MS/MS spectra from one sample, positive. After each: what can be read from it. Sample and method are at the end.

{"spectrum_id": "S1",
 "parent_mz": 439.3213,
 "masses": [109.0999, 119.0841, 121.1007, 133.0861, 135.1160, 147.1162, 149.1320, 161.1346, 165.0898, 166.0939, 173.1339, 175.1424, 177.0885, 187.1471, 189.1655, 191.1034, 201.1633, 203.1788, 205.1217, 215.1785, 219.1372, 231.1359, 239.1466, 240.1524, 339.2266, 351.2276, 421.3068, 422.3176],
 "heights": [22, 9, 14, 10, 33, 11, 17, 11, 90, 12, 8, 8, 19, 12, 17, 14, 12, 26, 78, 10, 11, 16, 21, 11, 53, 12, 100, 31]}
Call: Ion formula probably C29H43O3+. RT 557 s.
Peak formulas, by exact mass: 109.0999 C8H13+; 147.1162 C11H15+; 165.0898 C10H13O2+; 187.1471 C14H19+; 201.1633 C15H21+; 203.1788 C15H23+; 205.1217 C13H17O2+; 215.1785 C16H23+; 219.1372 C14H19O2+; 422.3176 C29H42O2+•

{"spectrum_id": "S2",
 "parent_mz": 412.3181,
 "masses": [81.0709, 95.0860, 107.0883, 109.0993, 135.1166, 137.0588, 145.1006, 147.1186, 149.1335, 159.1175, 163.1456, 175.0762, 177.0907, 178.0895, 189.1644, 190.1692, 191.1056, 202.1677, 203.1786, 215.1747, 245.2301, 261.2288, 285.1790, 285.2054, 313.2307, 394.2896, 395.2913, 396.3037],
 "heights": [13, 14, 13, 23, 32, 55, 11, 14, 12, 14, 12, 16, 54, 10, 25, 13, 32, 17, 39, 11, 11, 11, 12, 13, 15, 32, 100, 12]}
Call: Neutral losses: NH3 to 395.2913. By mass alone: 145.1006 C11H13+. RT 557 s.

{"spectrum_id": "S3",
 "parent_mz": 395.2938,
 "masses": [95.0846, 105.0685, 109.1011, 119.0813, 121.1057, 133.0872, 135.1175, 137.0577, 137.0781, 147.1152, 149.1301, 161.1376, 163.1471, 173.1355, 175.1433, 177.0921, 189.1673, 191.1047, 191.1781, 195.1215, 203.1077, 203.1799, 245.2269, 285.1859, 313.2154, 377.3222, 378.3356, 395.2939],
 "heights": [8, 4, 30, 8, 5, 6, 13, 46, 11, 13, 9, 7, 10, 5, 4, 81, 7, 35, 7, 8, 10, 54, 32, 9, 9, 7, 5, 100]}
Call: Ion formula probably C27H39O2+. RT 554 s.

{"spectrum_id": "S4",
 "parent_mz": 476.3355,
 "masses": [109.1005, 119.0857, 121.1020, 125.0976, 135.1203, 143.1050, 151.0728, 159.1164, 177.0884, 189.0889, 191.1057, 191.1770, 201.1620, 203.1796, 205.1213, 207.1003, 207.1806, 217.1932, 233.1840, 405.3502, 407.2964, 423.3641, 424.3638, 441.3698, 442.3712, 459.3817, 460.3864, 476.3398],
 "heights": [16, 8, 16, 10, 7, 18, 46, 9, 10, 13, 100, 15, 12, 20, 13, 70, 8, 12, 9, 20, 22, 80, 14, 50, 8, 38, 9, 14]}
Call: Ion formula probably C28H46NO5+. RT 552 s.

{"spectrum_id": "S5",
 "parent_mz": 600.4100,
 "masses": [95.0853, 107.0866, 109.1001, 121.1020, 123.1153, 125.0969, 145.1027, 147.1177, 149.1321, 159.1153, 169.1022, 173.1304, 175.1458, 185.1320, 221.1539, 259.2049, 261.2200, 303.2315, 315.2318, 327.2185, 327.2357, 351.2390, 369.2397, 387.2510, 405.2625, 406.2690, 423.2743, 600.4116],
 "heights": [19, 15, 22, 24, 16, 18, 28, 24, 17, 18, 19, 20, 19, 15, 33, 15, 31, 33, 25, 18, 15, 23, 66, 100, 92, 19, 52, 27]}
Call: Ion formula probably C32H58NO9+. RT 548 s.

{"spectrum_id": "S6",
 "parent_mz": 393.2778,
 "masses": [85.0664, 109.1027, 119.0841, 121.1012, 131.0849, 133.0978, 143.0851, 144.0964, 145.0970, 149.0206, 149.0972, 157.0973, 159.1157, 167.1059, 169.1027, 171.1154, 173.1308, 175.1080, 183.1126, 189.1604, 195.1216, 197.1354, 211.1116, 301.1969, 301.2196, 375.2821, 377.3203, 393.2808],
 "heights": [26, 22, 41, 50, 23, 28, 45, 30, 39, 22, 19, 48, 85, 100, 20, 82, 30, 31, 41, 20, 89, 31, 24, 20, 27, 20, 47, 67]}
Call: By mass alone: 157.0973 C7H13N2O2+, 145.0970 C6H13N2O2+, 143.0851 C11H11+, 131.0849 C10H11+. RT 536 s.

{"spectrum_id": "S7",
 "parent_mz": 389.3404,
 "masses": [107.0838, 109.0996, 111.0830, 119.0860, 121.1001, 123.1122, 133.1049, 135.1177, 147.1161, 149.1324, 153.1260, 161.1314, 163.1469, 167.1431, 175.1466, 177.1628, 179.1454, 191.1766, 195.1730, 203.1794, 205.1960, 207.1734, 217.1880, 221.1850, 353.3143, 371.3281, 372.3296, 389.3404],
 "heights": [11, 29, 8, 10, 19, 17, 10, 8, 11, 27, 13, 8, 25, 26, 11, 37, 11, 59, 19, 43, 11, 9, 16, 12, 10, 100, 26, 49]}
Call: Ion formula C26H45O2+; adduct and structure open. RT 547 s.

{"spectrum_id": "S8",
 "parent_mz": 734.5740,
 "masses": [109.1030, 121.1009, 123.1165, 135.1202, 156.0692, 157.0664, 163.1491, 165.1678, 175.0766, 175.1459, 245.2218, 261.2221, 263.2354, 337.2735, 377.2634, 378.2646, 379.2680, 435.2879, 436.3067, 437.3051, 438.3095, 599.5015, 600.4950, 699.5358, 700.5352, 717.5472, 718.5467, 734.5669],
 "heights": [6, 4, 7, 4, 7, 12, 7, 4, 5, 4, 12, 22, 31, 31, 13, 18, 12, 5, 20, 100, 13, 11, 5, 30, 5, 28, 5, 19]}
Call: Neutral losses: NH3 to 717.5472, H2O + NH3 to 699.5358. RT 560 s.

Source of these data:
Organism or sample type: Euphorbia hirta
Mass spectrometer: Maxis II q-TOF
Preparation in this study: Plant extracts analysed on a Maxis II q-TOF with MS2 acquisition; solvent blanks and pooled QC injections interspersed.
Data set: Various plant parts
Tags: Euphorbia, LC-MS
